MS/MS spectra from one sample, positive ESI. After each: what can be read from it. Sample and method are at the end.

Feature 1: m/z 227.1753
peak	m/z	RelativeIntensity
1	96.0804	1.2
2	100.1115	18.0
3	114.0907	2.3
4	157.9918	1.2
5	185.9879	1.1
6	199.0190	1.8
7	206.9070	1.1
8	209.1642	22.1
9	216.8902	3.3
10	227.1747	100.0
[M+H]+ of C12H22N2O2; best candidate, uncertain: 1,8-diazacyclotetradecane-2,7-dione, O=C1CCCCC(=O)NCCCCCCN1. Confidence 0.60. Observed at 14.2 min.
Peaks:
- 227.1747 = C12H23N2O2+ (precursor)
- 209.1642 = C12H21N2O+ (loss of H2O)
- 114.0907 = C6H12NO+ (loss of C6H11NO)
- 100.1115 = C6H14N+ (loss of C6H9NO2)
- 96.0804 = C6H10N+ (loss of C6H13NO2)
Chance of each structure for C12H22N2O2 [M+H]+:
- 1,8-diazacyclotetradecane-2,7-dione, O=C1CCCCC(=O)NCCCCCCN1 60%
- other 40%

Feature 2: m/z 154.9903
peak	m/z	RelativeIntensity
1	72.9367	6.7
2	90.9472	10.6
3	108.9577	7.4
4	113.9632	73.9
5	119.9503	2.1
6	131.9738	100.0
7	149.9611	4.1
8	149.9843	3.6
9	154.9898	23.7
Reads as inorganic or metal-containing ion. Confidence 0.80. Observed at 14.2 min.

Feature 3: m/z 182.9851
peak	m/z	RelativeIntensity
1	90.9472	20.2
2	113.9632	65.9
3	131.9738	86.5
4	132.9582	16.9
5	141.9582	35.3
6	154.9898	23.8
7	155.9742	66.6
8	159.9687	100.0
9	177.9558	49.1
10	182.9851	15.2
Reads as inorganic or metal-containing ion. Confidence 0.80. Observed at 14.2 min.

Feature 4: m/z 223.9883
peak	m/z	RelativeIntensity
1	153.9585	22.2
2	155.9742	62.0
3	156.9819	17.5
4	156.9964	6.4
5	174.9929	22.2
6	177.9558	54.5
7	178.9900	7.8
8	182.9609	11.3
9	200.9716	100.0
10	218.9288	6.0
Reads as inorganic or metal-containing ion. Confidence 0.80. Observed at 14.2 min.

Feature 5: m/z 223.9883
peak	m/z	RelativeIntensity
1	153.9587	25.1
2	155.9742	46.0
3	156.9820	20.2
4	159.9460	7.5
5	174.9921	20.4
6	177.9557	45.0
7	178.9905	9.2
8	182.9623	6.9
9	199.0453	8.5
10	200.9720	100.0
Reads as inorganic or metal-containing ion. Confidence 0.80. Observed at 14.3 min.

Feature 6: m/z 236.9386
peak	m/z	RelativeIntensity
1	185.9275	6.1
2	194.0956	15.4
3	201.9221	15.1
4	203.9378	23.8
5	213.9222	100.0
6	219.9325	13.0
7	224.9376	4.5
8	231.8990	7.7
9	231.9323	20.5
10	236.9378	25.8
Reads as inorganic or metal-containing ion. Confidence 0.80. Observed at 14.3 min.

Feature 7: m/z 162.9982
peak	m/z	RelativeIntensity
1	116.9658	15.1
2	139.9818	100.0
Reads as inorganic or metal-containing ion. A better scan would help confirm this. Confidence 0.78. Observed at 14.3 min.

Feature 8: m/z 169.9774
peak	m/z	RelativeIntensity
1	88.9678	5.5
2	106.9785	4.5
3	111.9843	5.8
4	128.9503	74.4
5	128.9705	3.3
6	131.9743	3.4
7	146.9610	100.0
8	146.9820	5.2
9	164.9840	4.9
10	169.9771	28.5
Reads as inorganic or metal-containing ion. Confidence 0.80. Observed at 14.3 min.

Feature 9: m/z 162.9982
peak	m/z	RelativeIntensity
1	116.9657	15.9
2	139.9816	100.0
Reads as inorganic or metal-containing ion. A better scan would help confirm this. Confidence 0.78. Observed at 14.3 min.

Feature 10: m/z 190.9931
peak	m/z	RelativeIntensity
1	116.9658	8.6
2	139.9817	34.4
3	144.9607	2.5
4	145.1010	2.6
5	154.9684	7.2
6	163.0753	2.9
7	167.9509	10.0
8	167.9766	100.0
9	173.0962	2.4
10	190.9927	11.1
Reads as inorganic or metal-containing ion. Confidence 0.80. Observed at 14.3 min.

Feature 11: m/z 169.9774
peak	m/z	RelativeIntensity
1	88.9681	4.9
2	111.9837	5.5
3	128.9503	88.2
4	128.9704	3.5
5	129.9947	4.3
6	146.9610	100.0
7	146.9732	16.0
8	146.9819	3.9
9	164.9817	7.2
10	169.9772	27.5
Reads as inorganic or metal-containing ion. Confidence 0.80. Observed at 14.3 min.

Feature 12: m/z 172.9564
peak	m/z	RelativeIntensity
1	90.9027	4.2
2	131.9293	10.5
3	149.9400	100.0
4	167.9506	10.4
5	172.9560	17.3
Reads as inorganic or metal-containing ion. Confidence 0.80. Observed at 14.4 min.

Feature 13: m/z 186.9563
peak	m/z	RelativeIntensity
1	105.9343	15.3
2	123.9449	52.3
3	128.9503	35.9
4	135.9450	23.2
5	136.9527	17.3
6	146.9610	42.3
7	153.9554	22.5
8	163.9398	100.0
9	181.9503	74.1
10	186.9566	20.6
Reads as inorganic or metal-containing ion. Confidence 0.80. Observed at 14.4 min.

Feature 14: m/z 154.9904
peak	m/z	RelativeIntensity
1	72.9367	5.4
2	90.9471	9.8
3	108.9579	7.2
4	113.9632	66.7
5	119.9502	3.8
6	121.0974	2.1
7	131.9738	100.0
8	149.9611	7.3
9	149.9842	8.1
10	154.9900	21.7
Reads as inorganic or metal-containing ion. Confidence 0.80. Observed at 14.4 min.

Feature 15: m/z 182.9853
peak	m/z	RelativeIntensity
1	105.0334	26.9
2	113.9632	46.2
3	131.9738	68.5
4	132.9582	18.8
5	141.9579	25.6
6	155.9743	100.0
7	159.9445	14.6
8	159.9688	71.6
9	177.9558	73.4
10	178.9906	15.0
Reads as inorganic or metal-containing ion. Confidence 0.80. Observed at 14.4 min.

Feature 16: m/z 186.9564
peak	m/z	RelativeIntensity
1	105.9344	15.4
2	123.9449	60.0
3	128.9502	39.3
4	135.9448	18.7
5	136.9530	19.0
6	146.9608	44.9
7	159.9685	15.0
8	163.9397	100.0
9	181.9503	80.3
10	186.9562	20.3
Reads as inorganic or metal-containing ion. Confidence 0.80. Observed at 14.4 min.

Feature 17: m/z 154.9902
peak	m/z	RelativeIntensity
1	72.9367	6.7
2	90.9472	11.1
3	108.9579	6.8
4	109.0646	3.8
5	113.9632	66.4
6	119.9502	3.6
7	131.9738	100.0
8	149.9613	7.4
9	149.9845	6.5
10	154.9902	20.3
Reads as inorganic or metal-containing ion. Confidence 0.80. Observed at 14.4 min.

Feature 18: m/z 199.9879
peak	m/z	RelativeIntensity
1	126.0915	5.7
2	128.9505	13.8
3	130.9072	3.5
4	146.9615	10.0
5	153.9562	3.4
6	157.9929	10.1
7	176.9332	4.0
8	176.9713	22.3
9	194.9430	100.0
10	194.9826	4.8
Reads as inorganic or metal-containing ion. Confidence 0.80. Observed at 14.4 min.

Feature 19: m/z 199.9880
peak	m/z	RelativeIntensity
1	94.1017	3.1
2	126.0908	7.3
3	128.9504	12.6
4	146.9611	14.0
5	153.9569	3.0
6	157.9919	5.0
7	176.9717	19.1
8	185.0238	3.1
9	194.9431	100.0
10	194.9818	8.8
Reads as inorganic or metal-containing ion. Confidence 0.80. Observed at 14.4 min.

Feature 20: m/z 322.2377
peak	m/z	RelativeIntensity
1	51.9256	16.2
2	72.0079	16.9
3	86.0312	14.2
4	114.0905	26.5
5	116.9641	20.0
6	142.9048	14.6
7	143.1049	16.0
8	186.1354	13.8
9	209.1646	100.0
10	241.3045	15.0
By mass alone: 114.0905 C6H12NO+, 72.0079 C2H2NO2+. No formula scored well. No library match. Observed at 14.4 min.

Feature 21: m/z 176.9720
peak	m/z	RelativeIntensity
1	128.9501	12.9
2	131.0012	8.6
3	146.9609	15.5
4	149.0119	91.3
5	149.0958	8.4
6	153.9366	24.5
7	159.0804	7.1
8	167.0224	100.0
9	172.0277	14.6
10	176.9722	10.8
Reads as metal adduct ion. Confidence 0.77. Observed at 14.5 min.

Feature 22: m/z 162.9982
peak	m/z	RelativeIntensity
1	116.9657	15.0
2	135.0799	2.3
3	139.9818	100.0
Reads as inorganic or metal-containing ion. Confidence 0.80. Observed at 14.5 min.

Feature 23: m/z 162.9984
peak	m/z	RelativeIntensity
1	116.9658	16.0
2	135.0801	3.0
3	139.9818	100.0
Reads as inorganic or metal-containing ion. Confidence 0.80. Observed at 14.5 min.

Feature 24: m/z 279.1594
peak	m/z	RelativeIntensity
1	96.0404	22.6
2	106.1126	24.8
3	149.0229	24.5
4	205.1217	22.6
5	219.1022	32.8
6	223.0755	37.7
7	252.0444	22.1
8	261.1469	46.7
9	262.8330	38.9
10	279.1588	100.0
The ion is C16H23O4+. A better scan would help confirm this. Observed at 14.5 min.

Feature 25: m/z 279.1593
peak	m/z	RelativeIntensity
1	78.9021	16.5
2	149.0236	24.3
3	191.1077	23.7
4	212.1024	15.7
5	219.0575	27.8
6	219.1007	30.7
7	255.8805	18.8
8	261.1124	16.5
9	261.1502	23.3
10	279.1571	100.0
Ion C16H23O4+, likely [M+H]+ of C16H22O4; structure open. Observed at 14.6 min.

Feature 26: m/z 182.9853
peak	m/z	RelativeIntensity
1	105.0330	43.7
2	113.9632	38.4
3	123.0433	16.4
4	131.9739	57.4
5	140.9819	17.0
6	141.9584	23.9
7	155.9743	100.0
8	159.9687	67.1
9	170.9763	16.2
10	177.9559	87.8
Reads as inorganic or metal-containing ion. Confidence 0.80. Observed at 14.6 min.

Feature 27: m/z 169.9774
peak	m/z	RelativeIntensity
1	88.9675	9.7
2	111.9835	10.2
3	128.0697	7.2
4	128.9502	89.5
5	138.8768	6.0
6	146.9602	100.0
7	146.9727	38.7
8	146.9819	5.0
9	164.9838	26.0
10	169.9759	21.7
Reads as inorganic or metal-containing ion. Confidence 0.80. Observed at 14.6 min.

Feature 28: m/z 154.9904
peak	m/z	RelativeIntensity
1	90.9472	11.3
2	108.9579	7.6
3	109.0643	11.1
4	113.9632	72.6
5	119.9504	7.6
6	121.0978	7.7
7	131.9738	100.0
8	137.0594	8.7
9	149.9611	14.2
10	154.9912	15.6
Reads as inorganic or metal-containing ion. Confidence 0.80. Observed at 14.6 min.

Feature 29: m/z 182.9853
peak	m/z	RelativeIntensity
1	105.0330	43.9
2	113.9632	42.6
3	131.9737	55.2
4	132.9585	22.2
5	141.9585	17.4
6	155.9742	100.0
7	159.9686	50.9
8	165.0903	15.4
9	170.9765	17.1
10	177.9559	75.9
Reads as inorganic or metal-containing ion. Confidence 0.80. Observed at 14.6 min.

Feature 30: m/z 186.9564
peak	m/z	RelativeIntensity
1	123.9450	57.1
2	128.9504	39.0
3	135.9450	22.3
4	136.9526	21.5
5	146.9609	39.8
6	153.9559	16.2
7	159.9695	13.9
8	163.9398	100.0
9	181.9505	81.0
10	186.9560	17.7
Reads as inorganic or metal-containing ion. Confidence 0.80. Observed at 14.6 min.

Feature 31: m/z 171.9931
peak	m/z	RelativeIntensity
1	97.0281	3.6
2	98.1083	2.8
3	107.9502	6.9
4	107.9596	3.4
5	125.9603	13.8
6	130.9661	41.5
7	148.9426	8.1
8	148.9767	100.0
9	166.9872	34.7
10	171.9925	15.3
Reads as inorganic or metal-containing ion. Confidence 0.80. Observed at 14.6 min.

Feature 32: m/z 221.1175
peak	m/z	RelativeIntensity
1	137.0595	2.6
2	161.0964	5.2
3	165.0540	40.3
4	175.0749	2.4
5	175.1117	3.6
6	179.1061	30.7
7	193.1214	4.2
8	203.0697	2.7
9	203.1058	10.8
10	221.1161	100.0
Ion C13H17O3+, likely [M+H]+ of C13H16O3; structure open. Confidence 0.79. Observed at 14.7 min.
Peaks:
- 221.1161 = C13H17O3+ (precursor)
- 203.1058 = C13H15O2+ (loss of H2O)
- 193.1214 = C12H17O2+ (loss of CO)
- 179.1061 = C11H15O2+ (loss of C2H2O)
- 175.1117 = C12H15O+ (loss of CH2O2)
- 175.0749 = C11H11O2+ (loss of C2H6O)
- 165.0540 = C9H9O3+ (loss of C4H8)
- 161.0964 = C11H13O+ (loss of C2H4O2)
- 137.0595 = C8H9O2+ (loss of C5H8O)

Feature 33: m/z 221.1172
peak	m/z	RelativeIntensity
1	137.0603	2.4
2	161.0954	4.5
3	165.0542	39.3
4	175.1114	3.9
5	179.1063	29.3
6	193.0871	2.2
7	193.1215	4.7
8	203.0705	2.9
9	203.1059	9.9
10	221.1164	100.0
Ion C13H17O3+, likely [M+H]+ of C13H16O3; structure open. Confidence 0.79. Observed at 14.7 min.
Peaks:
- 221.1164 = C13H17O3+ (precursor)
- 203.1059 = C13H15O2+ (loss of H2O)
- 193.1215 = C12H17O2+ (loss of CO)
- 179.1063 = C11H15O2+ (loss of C2H2O)
- 175.1114 = C12H15O+ (loss of CH2O2)
- 165.0542 = C9H9O3+ (loss of C4H8)
- 161.0954 = C11H13O+ (loss of C2H4O2)

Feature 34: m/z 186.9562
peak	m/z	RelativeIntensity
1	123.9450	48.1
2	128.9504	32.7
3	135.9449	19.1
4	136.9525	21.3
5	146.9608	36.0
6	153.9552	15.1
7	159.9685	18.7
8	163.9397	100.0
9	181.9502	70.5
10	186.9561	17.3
Reads as inorganic or metal-containing ion. Confidence 0.80. Observed at 14.7 min.

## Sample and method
Source given for the study: environmental samples
Instrument: LTQ Orbitrap Elite
Sample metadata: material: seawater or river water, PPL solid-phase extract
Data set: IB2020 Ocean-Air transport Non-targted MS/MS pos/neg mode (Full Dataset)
